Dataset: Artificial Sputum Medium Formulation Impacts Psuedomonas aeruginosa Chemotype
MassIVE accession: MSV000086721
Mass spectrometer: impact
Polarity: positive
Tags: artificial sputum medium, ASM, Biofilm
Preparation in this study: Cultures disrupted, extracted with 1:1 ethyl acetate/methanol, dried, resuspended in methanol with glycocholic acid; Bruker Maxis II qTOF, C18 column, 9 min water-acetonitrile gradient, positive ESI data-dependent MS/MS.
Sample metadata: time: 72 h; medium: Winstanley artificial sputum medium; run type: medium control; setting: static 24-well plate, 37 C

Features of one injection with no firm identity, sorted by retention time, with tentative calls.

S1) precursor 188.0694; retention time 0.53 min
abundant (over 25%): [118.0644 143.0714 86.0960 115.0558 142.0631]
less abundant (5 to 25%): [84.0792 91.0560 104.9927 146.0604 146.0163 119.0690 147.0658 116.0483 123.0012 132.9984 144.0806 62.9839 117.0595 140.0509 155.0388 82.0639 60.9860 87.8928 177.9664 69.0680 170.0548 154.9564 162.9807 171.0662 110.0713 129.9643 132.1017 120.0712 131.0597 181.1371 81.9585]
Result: Tentative composition C11H10NO2+. Much of the strong signal is not assigned to this ion.

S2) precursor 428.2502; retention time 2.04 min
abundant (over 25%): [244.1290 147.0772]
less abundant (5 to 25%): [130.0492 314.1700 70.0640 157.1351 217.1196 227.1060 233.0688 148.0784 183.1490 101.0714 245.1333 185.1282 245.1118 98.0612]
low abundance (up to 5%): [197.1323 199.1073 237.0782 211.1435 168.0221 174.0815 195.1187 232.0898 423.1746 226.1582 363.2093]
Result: Likely formula C19H33N5O6 ([M+H]+, ion C19H34N5O6+). This scan alone may not settle the call. Estimated probability 0.74.
Peak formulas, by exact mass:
  314.1700 C14H24N3O5+
  245.1118 C10H17N2O5+
  244.1290 C10H18N3O4+
  227.1060 C15H15O2+
  199.1073 C9H15N2O3+
  197.1323 C15H17+
  185.1282 C9H17N2O2+
  183.1490 C10H19N2O+
  130.0492 C5H8NO3+
  101.0714 C4H9N2O+
Structure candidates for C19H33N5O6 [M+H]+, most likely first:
  CCC(C)C(NC(=O)C(C)N)C(=O)N1CCCC1C(=O)NC(CCC(N)=O)C(=O)O (in silico) 0.09
  CC(C)CC(NC(=O)C(C)N)C(=O)N1CCCC1C(=O)NC(CCC(N)=O)C(=O)O (in silico) 0.06
  other 0.85

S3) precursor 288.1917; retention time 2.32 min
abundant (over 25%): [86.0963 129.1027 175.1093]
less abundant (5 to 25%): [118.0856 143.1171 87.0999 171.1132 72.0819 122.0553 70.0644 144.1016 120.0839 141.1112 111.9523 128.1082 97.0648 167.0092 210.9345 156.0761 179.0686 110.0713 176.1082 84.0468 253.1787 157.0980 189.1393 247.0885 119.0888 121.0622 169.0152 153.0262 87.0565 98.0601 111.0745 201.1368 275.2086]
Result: Tentative composition C13H26N3O4+. Estimated probability 0.52.
Peak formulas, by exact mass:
  189.1393 C12H17N2+ loss of CH9NO4
  175.1093 C10H13N3+•
  171.1132 C8H15N2O2+
  156.0761 C6H10N3O2+
  144.1016 C7H14NO2+
  143.1171 C7H15N2O+
  129.1027 C6H13N2O+
  118.0856 C5H12NO2+
  110.0713 C5H8N3+
  98.0601 C5H8NO+
  97.0648 C6H9O+
  86.0963 C5H12N+
  70.0644 C4H8N+
Structure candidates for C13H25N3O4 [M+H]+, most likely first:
  Gly-Ile-Val, CCC(C)C(NC(=O)CN)C(=O)NC(C(=O)O)C(C)C 0.15
  Leu-Gly-Val, CC(C)CC(N)C(=O)NCC(=O)NC(C(=O)O)C(C)C 0.07
  Ile-Gly-Val, CCC(C)C(N)C(=O)NCC(=O)NC(C(=O)O)C(C)C 0.06
  Gly-Leu-Val, CC(C)CC(NC(=O)CN)C(=O)NC(C(=O)O)C(C)C 0.05
  Ile-Val-Gly, CCC(C)C(N)C(=O)NC(C(=O)NCC(=O)O)C(C)C 0.03
  other 0.64

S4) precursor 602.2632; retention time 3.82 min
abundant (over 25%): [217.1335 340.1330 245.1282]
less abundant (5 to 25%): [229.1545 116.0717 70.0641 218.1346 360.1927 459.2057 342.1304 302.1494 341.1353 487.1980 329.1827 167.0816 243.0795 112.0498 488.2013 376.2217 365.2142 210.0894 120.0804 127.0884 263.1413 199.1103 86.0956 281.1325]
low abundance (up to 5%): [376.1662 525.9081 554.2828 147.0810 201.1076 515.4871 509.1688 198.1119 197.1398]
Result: Likely formula C29H39N5O7S ([M+H]+, ion C29H40N5O7S+). This scan alone may not settle the call. Estimated probability 0.89.
Peak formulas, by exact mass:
  488.2013 C28H30N3O3S+
  459.2057 C23H31N4O4S+
  376.2217 C20H30N3O4+
  365.2142 C21H33O3S+
  340.1330 C15H22N3O4S+
  245.1282 C14H17N2O2+
  229.1545 C11H21N2O3+
  217.1335 C13H17N2O+
  198.1119 C10H16NO3+
  197.1398 C9H17N4O+
  167.0816 C8H11N2O2+
  147.0810 C10H11O+
  120.0804 C8H10N+
  112.0498 C4H6N3O+
  86.0956 C5H12N+
  70.0641 C4H8N+
Structure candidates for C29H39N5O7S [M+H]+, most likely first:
  CSCCC(NC(=O)C1CCC(=O)N1)C(=O)N1CCCC1C(=O)NC(Cc1ccccc1)C(=O)N1CCCC1C(=O)O (in silico) 0.12
  other 0.88

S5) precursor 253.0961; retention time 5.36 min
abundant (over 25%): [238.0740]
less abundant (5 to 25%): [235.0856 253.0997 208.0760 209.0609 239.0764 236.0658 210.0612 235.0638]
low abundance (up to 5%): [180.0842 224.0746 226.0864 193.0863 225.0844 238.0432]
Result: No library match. Ranked ion formulas (unconfirmed): C15H13N2O2+ (score 0.91, explains 40%). If right, neutral C15H12N2O2, [M+H]+. Under C15H13N2O2+: peaks explained: 235.0856 C15H11N2O+, 226.0864 C14H12NO2+, 208.0760 C14H10NO+. Neutral losses: H2O to 235.0856.

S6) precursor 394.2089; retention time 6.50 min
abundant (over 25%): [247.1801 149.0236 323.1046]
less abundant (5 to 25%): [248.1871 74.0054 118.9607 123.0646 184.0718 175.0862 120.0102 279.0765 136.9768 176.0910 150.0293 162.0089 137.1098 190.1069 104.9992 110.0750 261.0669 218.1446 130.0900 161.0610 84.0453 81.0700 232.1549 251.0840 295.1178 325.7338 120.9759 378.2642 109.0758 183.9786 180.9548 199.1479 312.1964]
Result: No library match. Formula: undetermined. Low-mass fragments fit 109.0758 C6H9N2+, 81.0700 C6H9+.

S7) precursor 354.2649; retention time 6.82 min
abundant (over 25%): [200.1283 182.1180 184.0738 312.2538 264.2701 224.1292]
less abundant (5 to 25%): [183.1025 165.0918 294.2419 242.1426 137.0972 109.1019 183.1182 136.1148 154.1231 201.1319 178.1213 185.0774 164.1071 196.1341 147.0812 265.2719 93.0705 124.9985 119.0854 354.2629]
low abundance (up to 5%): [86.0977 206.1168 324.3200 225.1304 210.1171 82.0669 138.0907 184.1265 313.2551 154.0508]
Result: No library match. Formula: undetermined. Neutral losses: C2H2O to 312.2538. Low-mass fragments fit 164.1071 C10H14NO+, 154.1231 C9H16NO+, 119.0854 C9H11+, 109.1019 C8H13+, 93.0705 C7H9+.

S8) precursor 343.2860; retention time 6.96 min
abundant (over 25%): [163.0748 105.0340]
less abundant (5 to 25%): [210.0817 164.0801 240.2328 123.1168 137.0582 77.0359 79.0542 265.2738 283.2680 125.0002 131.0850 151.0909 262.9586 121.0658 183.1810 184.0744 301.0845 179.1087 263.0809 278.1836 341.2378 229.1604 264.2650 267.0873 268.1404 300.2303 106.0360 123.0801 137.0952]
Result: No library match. Formula: undetermined. Low-mass fragments fit 131.0850 C10H11+, 123.1168 C9H15+, 79.0542 C6H7+.

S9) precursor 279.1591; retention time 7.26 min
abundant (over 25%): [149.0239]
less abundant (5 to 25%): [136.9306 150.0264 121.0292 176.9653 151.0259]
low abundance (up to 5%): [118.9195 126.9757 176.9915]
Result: Likely formula C16H22O4 ([M+H]+, ion C16H23O4+). Class: Benzene and substituted derivatives. Estimated probability 0.88.
Peak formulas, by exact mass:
  149.0239 C8H5O3+
Structure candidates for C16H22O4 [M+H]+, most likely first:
  Diisobutyl phthalate, CC(C)COC(=O)c1ccccc1C(=O)OCC(C)C 0.14
  Octyl hydrogen phthalate, CCCCCCCCOC(=O)c1ccccc1C(=O)O 0.09
  Dibutyl phthalate, CCCCOC(=O)c1ccccc1C(=O)OCCCC 0.07
  Butyl isobutyl phthalate, CCCCOC(=O)c1ccccc1C(=O)OCC(C)C 0.03
  other 0.67

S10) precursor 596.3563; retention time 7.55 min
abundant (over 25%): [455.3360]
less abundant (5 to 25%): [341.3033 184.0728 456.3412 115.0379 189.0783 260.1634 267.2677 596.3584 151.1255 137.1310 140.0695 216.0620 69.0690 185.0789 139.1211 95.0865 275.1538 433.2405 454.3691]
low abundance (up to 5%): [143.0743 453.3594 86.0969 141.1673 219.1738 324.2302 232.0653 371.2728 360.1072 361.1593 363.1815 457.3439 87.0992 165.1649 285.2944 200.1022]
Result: Tentative composition C28H55NO10P+. Class: Glycerophospholipids. This scan alone may not settle the call. Estimated probability 0.88.
Peak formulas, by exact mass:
  596.3584 C28H55NO10P+ (precursor)
  455.3360 C26H47O6+
  341.3033 C21H41O3+
  267.2677 C18H35O+
  260.1634 C16H22NO2+
  219.1738 C15H23O+
  216.0620 C5H15NO6P+
  189.0783 C11H11NO2+•
  184.0728 C5H15NO4P+
  140.0695 C7H10NO2+
  115.0379 C5H7O3+
  86.0969 C5H12N+
  69.0690 C5H9+

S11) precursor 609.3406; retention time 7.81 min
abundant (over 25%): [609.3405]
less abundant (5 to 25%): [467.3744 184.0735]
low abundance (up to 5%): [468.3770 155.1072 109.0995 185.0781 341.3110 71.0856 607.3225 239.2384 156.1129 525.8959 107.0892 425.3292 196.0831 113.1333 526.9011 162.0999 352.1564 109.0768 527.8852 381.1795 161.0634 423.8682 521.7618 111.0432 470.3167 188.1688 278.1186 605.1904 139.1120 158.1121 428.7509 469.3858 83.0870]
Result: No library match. Formula: undetermined. Low-mass fragments fit 155.1072 C9H15O2+, 71.0856 C5H11+.

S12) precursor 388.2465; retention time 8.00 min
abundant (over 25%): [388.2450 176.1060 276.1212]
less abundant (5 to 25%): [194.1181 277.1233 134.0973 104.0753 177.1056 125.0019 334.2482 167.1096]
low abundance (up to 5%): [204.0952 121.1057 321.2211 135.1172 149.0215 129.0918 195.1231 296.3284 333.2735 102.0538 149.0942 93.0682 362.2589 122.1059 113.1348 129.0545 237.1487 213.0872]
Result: Tentative composition C23H34NO4+. This scan alone may not settle the call.

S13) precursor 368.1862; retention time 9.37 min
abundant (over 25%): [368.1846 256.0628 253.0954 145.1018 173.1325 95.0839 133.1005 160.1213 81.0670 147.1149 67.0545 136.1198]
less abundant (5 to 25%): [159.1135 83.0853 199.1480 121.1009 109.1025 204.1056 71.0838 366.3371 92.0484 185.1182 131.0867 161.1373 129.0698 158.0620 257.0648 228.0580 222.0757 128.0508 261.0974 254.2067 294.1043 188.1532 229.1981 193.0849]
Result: Composition C22H26NO4+; not identified further. This scan alone may not settle the call.

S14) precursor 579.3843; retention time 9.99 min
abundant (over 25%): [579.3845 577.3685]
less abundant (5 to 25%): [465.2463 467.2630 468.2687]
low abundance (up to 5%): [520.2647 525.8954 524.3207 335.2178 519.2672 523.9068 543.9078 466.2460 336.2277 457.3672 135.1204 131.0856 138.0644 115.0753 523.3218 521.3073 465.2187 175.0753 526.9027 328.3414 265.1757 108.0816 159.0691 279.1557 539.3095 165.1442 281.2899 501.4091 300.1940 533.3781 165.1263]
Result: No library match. Formula: undetermined. Low-mass fragments fit 131.0856 C10H11+, 115.0753 C6H11O2+.

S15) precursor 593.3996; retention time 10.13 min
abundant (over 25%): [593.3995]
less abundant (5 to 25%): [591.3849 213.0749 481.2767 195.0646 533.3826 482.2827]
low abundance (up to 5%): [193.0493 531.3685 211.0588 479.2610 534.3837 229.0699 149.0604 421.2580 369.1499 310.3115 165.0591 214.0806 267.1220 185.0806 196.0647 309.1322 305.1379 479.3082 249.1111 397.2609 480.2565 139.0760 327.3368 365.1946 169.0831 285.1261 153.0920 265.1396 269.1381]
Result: Composition C32H58NaO8+; not identified further. Class: Carboxylic acids and derivatives. Estimated probability 0.93.
Peak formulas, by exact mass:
  593.3995 C32H58NaO8+ (precursor)
  481.2767 C24H42NaO8+
  479.2610 C24H40NaO8+
  369.1499 C16H26NaO8+
  365.1946 C18H30NaO6+
  309.1322 C16H21O6+
  305.1379 C17H21O5+
  269.1381 C14H21O5+
  267.1220 C14H19O5+
  265.1396 C13H22NaO4+
  249.1111 C14H17O4+
  229.0699 C10H13O6+
  213.0749 C10H13O5+
  211.0588 C10H11O5+
  195.0646 C10H11O4+
  193.0493 C10H9O4+
  185.0806 C9H13O4+
  169.0831 C7H14NaO3+
  139.0760 C8H11O2+
